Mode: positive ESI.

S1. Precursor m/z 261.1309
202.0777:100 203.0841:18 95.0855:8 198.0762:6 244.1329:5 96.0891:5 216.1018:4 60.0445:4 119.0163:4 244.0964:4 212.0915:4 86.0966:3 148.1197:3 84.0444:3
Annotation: Ion formula C10H22NaO6+; adduct and structure open. This ion alone may not settle the call. Much of the strong signal is not assigned to this ion. RT = 2.3 min

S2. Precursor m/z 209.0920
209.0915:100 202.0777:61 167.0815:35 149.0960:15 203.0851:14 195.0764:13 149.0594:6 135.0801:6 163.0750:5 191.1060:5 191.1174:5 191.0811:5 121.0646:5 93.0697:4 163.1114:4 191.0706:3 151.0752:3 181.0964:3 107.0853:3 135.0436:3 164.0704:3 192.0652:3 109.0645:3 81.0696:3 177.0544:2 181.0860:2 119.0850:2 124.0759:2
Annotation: Ion formula probably C10H13N2O3+. RT = 2.2 min

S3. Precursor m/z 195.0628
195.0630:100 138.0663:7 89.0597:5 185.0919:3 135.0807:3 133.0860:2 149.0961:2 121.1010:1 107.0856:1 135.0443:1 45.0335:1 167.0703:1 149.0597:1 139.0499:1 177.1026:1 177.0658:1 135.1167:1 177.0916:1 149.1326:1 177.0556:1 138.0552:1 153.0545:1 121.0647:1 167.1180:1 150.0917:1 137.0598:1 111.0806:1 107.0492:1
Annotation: Ion C8H12NaO4+, likely [M+Na]+ of C8H12O4; structure open. RT = 2.3 min

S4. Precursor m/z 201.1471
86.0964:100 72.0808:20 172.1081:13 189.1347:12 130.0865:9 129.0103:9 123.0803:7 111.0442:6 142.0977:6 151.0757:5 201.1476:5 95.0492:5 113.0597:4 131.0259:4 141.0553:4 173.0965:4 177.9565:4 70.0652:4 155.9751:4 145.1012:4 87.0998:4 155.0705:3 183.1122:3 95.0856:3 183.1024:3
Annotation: By mass alone: 172.1081 C7H14N3O2+, 142.0977 C6H12N3O+, 130.0865 C6H12NO2+. No formula scored well. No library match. RT = 2.3 min

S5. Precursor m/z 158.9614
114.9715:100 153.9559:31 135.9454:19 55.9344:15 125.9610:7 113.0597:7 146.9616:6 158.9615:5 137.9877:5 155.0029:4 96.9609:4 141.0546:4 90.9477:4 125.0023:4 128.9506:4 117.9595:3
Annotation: Likely inorganic or metal-containing ion. RT = 2.2 min

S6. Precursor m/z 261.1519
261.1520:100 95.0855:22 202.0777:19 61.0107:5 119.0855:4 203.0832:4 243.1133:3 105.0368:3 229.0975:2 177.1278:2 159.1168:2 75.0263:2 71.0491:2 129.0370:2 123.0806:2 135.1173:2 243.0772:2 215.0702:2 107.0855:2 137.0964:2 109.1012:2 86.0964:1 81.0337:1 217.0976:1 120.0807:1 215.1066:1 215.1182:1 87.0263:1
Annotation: By mass alone: 109.1012 C8H13+, 95.0855 C7H11+, 71.0491 C4H7O+. No formula scored well. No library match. RT = 2.3 min

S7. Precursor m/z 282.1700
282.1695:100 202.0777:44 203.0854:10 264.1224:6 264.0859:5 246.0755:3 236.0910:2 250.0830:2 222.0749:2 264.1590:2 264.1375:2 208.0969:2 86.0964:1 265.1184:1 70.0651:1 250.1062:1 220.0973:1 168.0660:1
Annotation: Ion formula probably C15H24NO4+. This spectrum alone may not be enough to confirm it. RT = 2.3 min

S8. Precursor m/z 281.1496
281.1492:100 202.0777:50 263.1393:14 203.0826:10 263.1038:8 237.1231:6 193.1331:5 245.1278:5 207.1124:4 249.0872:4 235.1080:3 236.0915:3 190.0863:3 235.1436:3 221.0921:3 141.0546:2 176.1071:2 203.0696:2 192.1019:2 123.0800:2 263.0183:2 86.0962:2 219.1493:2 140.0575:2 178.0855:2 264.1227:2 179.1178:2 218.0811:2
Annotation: Ion formula probably C14H21N2O4+. This ion alone may not settle the call. RT = 2.2 min

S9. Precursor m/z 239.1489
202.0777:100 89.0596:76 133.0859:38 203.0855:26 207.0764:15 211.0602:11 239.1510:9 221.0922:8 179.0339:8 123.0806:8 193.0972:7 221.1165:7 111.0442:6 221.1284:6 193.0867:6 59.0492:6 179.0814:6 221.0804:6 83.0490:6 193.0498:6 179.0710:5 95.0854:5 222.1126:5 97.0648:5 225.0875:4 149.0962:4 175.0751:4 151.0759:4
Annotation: Ion formula C10H23O6+; adduct and structure open. A better scan would help confirm this. RT = 2.3 min

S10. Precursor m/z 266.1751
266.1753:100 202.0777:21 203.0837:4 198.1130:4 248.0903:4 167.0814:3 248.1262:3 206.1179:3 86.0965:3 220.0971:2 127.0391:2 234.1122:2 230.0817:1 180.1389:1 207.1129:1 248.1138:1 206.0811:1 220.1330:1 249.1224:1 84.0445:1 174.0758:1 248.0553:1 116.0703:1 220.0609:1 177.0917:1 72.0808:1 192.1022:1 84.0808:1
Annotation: Ion formula probably C15H24NO3+. This spectrum alone may not be enough to confirm it. RT = 2.3 min

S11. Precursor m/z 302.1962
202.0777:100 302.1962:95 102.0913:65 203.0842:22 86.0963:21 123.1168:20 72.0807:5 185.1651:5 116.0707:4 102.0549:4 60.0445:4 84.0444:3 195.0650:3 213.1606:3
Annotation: Ion formula C15H28NO5+; adduct and structure open. A better scan would help confirm this. RT = 2.2 min

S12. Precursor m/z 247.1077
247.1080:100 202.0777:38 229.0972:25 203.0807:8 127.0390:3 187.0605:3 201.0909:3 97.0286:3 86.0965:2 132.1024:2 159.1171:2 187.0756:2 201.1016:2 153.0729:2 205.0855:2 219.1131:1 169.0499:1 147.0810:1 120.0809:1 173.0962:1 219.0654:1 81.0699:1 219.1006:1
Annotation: Ion formula probably C13H15N2O3+. RT = 2.3 min

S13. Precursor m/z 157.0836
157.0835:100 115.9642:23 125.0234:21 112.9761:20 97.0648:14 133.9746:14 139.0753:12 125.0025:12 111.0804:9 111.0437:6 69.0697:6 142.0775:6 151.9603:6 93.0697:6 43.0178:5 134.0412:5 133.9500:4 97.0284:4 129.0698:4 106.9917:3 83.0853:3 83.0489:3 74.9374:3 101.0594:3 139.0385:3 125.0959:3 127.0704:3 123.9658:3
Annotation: Ion formula probably C6H14NaO3+. This spectrum alone may not be enough to confirm it. RT = 2.3 min

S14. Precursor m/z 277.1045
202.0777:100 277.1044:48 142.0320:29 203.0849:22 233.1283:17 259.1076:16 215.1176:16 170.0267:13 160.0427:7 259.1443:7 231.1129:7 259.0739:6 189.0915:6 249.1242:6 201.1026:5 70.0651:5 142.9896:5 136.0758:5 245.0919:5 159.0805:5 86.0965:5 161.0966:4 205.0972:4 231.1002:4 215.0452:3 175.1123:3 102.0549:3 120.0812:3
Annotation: By mass alone: 136.0758 C8H10NO+, 70.0651 C4H8N+. No formula scored well. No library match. RT = 2.3 min

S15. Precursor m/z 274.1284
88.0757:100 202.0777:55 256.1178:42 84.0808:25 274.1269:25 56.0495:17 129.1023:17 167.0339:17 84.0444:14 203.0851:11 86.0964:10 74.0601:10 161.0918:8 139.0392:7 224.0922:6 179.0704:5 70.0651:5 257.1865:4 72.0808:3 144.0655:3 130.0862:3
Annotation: Ion formula probably C12H20NO6+. This spectrum alone may not be enough to confirm it. RT = 2.3 min.
Peak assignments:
m/z 274.1269 C12H20NO6+ (precursor)
m/z 256.1178 C12H18NO5+ (H2O lost)
m/z 224.0922 C11H14NO4+ (CH6O2 lost)
m/z 179.0704 C10H11O3+ (C2H9NO3 lost)
m/z 139.0392 C7H7O3+ (C5H13NO3 lost)
m/z 88.0757 C4H10NO+ (C8H10O5 lost)
m/z 86.0964 C5H12N+ (C7H8O6 lost)
m/z 84.0808 C5H10N+ (C7H10O6 lost)
m/z 84.0444 C4H6NO+ (C8H14O5 lost)
m/z 74.0601 C3H8NO+
m/z 70.0651 C4H8N+
m/z 56.0495 C3H6N+

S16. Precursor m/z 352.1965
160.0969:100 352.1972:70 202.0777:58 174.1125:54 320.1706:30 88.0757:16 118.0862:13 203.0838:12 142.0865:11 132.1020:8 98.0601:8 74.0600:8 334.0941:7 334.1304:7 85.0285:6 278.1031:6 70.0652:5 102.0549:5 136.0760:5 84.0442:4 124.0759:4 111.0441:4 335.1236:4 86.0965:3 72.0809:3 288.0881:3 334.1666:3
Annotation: Ion C15H30NO8+, likely [M+H]+ of C15H29NO8; structure open. RT = 2.3 min.
Peak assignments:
m/z 352.1972 C15H30NO8+ (precursor)
m/z 320.1706 C14H26NO7+ (CH4O lost)
m/z 174.1125 C8H16NO3+ (C7H14O5 lost)
m/z 160.0969 C7H14NO3+ (C8H16O5 lost)
m/z 142.0865 C7H12NO2+
m/z 136.0760 C8H10NO+
m/z 132.1020 C6H14NO2+
m/z 118.0862 C5H12NO2+
m/z 102.0549 C4H8NO2+
m/z 98.0601 C5H8NO+
m/z 88.0757 C4H10NO+
m/z 85.0285 C4H5O2+
m/z 74.0600 C3H8NO+
m/z 70.0652 C4H8N+

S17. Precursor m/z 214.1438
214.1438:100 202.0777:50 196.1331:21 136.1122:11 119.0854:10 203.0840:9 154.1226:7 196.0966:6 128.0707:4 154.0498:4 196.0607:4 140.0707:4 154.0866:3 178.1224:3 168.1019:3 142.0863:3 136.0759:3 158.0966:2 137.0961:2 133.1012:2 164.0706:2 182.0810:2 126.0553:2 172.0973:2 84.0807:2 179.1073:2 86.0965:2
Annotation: Ion C11H20NO3+, likely [M+H]+ of C11H19NO3; structure open. RT = 2.3 min

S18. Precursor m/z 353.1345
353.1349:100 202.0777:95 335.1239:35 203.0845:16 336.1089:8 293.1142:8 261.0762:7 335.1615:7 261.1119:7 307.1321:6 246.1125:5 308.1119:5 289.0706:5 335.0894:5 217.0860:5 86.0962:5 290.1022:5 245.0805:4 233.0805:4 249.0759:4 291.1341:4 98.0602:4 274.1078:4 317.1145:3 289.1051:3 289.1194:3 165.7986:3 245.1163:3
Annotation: Ion formula probably C16H21N2O7+. This spectrum alone may not be enough to confirm it. RT = 2.3 min

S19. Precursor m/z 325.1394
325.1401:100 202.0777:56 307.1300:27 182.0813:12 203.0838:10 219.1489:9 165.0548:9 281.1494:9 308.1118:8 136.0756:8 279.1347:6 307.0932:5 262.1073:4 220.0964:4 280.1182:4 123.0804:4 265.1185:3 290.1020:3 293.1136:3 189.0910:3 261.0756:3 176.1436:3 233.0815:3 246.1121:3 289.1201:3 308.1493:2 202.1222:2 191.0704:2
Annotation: Ion formula C15H21N2O6+; adduct and structure open. A better scan would help confirm this. RT = 2.3 min

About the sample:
Listed for the study as a whole: Synechococcus, environmental samples
Instrument: Orbitrap Exploris 480
Study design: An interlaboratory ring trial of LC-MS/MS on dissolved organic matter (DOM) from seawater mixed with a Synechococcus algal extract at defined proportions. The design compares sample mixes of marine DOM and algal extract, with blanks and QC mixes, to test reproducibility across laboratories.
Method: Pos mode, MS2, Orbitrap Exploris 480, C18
Material: marine DOM extract only
Title: DOM Interlab Ring Trial LCMS - Lab 26
